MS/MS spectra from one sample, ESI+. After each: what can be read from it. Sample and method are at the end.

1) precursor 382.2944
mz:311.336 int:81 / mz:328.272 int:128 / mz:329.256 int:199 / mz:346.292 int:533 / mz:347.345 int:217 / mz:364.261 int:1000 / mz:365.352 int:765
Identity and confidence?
Ion formula probably C22H40NO4+. RT 80.4 min. Collision energy 35.

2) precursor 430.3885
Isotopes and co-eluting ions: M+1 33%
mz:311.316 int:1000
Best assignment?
Ion formula probably C25H52NO4+. This scan alone may not settle the call. RT 80.7 min. Collision energy 35.

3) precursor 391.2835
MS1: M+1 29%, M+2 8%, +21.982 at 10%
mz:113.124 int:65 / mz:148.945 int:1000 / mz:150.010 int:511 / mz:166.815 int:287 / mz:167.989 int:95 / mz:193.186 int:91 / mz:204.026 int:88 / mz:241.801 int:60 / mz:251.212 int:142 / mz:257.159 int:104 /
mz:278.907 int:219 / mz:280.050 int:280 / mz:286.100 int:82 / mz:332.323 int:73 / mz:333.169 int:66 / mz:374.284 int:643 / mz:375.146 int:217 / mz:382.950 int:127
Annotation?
Ion formula probably C24H39O4+. Some main peaks are unassigned, so the spectrum may be mixed. RT 80.7 min. Collision energy 35.

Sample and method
Acquired on: LTQ-FT (Thermo Fisher Scientific)
Sample: a blank or control run
Data set: LC-MS analysis of parsley
